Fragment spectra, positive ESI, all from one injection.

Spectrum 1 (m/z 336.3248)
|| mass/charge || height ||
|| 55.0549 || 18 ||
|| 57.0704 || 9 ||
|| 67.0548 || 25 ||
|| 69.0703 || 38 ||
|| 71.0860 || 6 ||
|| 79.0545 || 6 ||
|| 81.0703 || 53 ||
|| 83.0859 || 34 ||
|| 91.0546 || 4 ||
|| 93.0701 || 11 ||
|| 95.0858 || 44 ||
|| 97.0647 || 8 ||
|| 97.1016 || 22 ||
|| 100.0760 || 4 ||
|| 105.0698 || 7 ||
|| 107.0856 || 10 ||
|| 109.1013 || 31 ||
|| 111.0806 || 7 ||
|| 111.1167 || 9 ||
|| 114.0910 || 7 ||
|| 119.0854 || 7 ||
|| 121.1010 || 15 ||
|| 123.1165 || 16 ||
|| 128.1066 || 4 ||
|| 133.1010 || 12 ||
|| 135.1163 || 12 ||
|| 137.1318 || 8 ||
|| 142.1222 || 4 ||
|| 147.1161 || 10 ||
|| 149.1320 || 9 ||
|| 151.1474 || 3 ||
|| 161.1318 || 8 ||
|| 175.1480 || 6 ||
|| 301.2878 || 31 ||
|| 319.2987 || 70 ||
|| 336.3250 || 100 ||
A weak lead: FA 22:2 amide, C22H41NO, [M+H]+. (p = 0.92). Eluted at 124 s.
Assigned peaks: m/z 55.0549 C4H7+ | m/z 57.0704 C4H9+ | m/z 67.0548 C5H7+ | m/z 69.0703 C5H9+ | m/z 71.0860 C5H11+ | m/z 79.0545 C6H7+ | m/z 81.0703 C6H9+ | m/z 83.0859 C6H11+ | m/z 91.0546 C7H7+ | m/z 93.0701 C7H9+ | m/z 95.0858 C7H11+ | m/z 97.0647 C6H9O+ | m/z 97.1016 C7H13+ | m/z 100.0760 C5H10NO+ | m/z 105.0698 C8H9+ | m/z 107.0856 C8H11+ | m/z 109.1013 C8H13+ | m/z 111.0806 C7H11O+ | m/z 111.1167 C8H15+ | m/z 114.0910 C6H12NO+ | m/z 119.0854 C9H11+ | m/z 121.1010 C9H13+ | m/z 123.1165 C9H15+ | m/z 128.1066 C7H14NO+ | m/z 133.1010 C10H13+ | m/z 135.1163 C10H15+ | m/z 137.1318 C10H17+ | m/z 142.1222 C8H16NO+ | m/z 147.1161 C11H15+ | m/z 149.1320 C11H17+ | m/z 151.1474 C11H19+ | m/z 161.1318 C12H17+ | m/z 175.1480 C13H19+ | m/z 319.2987 C22H39O+ | m/z 336.3250 C22H42NO+ precursor

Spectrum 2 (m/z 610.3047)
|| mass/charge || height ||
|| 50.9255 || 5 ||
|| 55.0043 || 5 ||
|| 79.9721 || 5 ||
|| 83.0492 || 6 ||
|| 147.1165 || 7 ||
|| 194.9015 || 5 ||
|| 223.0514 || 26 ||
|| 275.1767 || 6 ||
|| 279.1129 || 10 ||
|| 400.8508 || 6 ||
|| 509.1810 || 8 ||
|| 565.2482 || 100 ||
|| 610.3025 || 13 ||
Precursor loses C2H7N to 565.2482. Low-mass fragments fit 147.1165 C11H15+, 83.0492 C5H7O+. Eluted at 126 s.

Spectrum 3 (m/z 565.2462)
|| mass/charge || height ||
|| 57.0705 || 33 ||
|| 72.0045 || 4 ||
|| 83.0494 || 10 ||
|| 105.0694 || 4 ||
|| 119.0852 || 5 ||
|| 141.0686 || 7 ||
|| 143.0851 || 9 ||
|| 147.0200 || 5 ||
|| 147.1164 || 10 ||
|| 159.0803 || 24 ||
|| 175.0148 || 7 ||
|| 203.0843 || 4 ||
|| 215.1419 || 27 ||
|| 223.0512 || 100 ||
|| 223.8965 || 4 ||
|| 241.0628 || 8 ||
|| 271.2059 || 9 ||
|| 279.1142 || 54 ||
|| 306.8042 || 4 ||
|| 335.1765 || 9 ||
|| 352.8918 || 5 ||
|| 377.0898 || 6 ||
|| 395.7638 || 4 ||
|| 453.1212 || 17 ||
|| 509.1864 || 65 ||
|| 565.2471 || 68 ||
Ion formula probably C29H43O7P2+. (p = 0.58). Eluted at 127 s.
Assigned peaks: m/z 57.0705 C4H9+ | m/z 83.0494 C5H7O+ | m/z 105.0694 C8H9+ | m/z 119.0852 C9H11+ | m/z 141.0686 C4H14O3P+ | m/z 143.0851 C11H11+ | m/z 147.0200 C5H8O3P+ | m/z 147.1164 C11H15+ | m/z 159.0803 C11H11O+ | m/z 175.0148 C6H8O4P+ | m/z 203.0843 C9H16O3P+ | m/z 223.0512 C11H12O3P+ | m/z 241.0628 C11H14O4P+ | m/z 271.2059 C19H27O+ | m/z 279.1142 C15H20O3P+ | m/z 335.1765 C19H28O3P+ | m/z 453.1212 C21H27O7P2+ | m/z 509.1864 C25H35O7P2+ | m/z 565.2471 C29H43O7P2+ precursor

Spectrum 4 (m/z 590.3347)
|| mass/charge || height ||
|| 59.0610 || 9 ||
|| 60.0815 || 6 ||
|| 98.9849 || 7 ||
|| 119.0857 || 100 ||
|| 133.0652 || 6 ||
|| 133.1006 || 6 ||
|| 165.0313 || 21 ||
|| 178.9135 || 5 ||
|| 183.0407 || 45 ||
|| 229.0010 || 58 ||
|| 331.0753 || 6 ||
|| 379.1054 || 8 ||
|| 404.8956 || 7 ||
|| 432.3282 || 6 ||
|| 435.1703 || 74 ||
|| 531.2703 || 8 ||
Low-mass fragments fit 133.1006 C10H13+, 119.0857 C9H11+, 59.0610 C2H7N2+. Eluted at 128 s.

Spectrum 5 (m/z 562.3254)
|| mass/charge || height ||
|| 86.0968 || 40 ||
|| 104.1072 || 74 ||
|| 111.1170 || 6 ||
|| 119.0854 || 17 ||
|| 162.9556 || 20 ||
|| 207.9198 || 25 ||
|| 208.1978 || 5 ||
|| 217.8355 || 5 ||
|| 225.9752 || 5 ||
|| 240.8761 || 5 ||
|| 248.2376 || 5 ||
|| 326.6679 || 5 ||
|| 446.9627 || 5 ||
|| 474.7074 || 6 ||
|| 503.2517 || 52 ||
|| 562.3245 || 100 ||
Probably LPC 18:0, C26H54NO7P, as [M+K]+. (p = 0.74). Eluted at 134 s.
Assigned peaks: m/z 86.0968 C5H12N+ | m/z 104.1072 C5H14NO+ | m/z 111.1170 C8H15+ | m/z 119.0854 C9H11+ | m/z 162.9556 C2H5KO4P+ | m/z 248.2376 C17H30N+ | m/z 562.3245 C26H54KNO7P+ precursor

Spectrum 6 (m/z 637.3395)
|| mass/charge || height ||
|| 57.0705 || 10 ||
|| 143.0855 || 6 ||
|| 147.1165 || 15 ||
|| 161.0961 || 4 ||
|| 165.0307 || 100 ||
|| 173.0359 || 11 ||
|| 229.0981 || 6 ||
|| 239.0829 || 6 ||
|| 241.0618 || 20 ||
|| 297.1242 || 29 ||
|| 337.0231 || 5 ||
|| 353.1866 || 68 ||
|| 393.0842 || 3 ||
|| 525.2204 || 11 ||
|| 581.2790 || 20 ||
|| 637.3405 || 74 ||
Precursor loses C4H8 to 581.2790. Low-mass fragments fit 147.1165 C11H15+, 143.0855 C11H11+, 57.0705 C4H9+. Eluted at 136 s.

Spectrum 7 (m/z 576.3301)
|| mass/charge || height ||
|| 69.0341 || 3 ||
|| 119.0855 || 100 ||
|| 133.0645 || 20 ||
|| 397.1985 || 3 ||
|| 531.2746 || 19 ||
Precursor loses C2H7N to 531.2746. Formula candidates: C35H46NO6+ (score 0.63, explains 64%). If C35H46NO6+: peaks explained: 531.2746 C33H39O6+, 133.0645 C9H9O+, 119.0855 C9H11+. Eluted at 136 s.

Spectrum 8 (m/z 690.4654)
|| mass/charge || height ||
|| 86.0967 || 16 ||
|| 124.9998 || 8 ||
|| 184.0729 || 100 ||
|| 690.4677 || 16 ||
Low-mass fragments fit 86.0967 C5H12N+. Formula candidates: C36H69NO9P+ (score 0.15, explains 95%). Eluted at 147 s.

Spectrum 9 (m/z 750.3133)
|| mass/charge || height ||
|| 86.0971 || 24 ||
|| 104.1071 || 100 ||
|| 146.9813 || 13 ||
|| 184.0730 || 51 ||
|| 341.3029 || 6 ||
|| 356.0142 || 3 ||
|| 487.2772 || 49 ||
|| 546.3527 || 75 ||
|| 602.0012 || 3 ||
Low-mass fragments fit 104.1071 C5H14NO+, 86.0971 C5H12N+. Eluted at 149 s.

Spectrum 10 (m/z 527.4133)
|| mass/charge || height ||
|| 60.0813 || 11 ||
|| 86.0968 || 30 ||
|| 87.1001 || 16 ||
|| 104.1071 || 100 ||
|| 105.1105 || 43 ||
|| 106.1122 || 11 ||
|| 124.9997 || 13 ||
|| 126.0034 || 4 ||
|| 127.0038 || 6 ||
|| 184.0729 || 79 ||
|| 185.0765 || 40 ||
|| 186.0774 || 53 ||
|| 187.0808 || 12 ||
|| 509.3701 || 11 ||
Low-mass fragments fit 104.1071 C5H14NO+, 86.0968 C5H12N+, 60.0813 C3H10N+. Eluted at 149 s.

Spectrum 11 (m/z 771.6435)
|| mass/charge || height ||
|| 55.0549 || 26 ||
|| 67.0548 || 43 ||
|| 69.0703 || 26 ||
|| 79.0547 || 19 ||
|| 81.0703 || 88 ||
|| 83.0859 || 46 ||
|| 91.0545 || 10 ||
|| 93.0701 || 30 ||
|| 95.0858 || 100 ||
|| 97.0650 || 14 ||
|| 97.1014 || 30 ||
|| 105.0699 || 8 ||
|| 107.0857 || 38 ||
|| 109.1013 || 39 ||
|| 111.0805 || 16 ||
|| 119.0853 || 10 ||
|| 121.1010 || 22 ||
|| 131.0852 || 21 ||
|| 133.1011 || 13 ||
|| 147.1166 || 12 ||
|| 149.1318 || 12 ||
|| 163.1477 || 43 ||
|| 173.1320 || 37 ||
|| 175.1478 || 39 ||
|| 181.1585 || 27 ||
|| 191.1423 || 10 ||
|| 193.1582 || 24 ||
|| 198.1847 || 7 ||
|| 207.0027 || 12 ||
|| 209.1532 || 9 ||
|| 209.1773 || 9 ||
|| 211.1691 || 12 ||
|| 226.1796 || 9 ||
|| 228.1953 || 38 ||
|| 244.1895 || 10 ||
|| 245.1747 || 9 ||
Low-mass fragments fit 173.1320 C13H17+, 163.1477 C12H19+, 147.1166 C11H15+, 133.1011 C10H13+, 131.0852 C10H11+, 121.1010 C9H13+, 119.0853 C9H11+, 111.0805 C7H11O+, 109.1013 C8H13+, 107.0857 C8H11+, 105.0699 C8H9+, 97.1014 C7H13+, 97.0650 C6H9O+, 95.0858 C7H11+, 93.0701 C7H9+, 91.0545 C7H7+, 83.0859 C6H11+, 81.0703 C6H9+, 79.0547 C6H7+, 69.0703 C5H9+, 67.0548 C5H7+, 55.0549 C4H7+. Eluted at 155 s.

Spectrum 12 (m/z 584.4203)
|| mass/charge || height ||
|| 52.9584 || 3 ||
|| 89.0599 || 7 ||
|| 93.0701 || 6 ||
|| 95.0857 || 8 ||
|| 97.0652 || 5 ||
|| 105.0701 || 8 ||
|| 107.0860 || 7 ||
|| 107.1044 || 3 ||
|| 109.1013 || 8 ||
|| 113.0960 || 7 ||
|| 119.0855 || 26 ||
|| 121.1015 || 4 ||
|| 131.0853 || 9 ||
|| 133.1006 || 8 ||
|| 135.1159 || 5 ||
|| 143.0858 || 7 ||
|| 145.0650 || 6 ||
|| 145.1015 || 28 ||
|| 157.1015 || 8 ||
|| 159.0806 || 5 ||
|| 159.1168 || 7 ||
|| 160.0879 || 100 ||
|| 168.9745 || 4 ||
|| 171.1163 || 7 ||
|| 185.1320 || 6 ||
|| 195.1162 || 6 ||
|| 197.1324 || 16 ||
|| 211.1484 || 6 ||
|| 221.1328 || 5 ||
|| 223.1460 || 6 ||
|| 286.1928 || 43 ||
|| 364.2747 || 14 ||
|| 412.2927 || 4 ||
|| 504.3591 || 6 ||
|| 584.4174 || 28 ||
Low-mass fragments fit 171.1163 C13H15+, 159.1168 C12H15+, 157.1015 C12H13+, 145.1015 C11H13+, 143.0858 C11H11+, 131.0853 C10H11+, 119.0855 C9H11+, 113.0960 C7H13O+, 109.1013 C8H13+, 107.0860 C8H11+, 105.0701 C8H9+, 97.0652 C6H9O+, 95.0857 C7H11+, 93.0701 C7H9+, 89.0599 C4H9O2+. Eluted at 161 s.

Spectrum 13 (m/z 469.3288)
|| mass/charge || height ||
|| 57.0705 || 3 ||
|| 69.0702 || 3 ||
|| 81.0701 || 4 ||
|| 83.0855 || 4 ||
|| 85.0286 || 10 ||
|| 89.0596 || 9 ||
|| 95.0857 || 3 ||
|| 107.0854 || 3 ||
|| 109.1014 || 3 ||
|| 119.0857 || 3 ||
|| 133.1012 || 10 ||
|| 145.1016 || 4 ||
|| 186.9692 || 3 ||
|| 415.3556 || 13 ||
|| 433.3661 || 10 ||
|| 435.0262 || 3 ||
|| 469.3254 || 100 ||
Low-mass fragments fit 145.1016 C11H13+, 133.1012 C10H13+, 119.0857 C9H11+, 109.1014 C8H13+, 107.0854 C8H11+, 95.0857 C7H11+, 89.0596 C4H9O2+, 85.0286 C4H5O2+, 83.0855 C6H11+, 81.0701 C6H9+, 69.0702 C5H9+, 57.0705 C4H9+. Eluted at 166 s.

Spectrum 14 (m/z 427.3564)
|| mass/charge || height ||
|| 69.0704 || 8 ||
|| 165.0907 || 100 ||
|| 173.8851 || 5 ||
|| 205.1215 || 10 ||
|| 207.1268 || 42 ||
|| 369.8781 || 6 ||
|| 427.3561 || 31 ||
Ion C29H47O2+, likely [M+H]+ of C29H46O2; structure open. Class: Prenol lipids. (p = 0.83). Eluted at 171 s.
Assigned peaks: m/z 69.0704 C5H9+ | m/z 165.0907 C10H13O2+ | m/z 205.1215 C13H17O2+ | m/z 427.3561 C29H47O2+ precursor
Structure candidates for C29H46O2 [M+H]+, most likely first: CC(C)=CCCC(C)=CCCC(C)CCCC1(C)CCc2c(C)c(O)c(C)c(C)c2O1, p=48% | none of these, p=52%

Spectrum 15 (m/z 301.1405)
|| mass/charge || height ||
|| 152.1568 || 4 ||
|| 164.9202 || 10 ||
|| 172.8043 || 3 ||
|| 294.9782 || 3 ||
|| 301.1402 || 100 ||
The ion is C16H22NaO4+. Another ion of the same compound would help confirm this. Eluted at 175 s.

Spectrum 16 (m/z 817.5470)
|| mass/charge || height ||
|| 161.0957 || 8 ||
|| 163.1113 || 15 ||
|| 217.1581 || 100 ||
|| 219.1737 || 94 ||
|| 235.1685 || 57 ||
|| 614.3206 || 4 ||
Ion formula probably C48H73N4O7+. This scan alone may not settle the call. (p = 0.73). Eluted at 195 s.
Assigned peaks: m/z 161.0957 C11H13O+ | m/z 163.1113 C11H15O+ | m/z 217.1581 C15H21O+ | m/z 219.1737 C15H23O+

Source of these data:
Organism: Homo sapiens
Instrument: Q-Exactive HF
Study design: Metabolomic and lipidomic profiling of samples from people taking part in intensive mindfulness training retreats. Samples were collected before and after the training to look for molecular changes linked to mindfulness.
Time: before training
Treatment: before mindfulness training (control)
Title: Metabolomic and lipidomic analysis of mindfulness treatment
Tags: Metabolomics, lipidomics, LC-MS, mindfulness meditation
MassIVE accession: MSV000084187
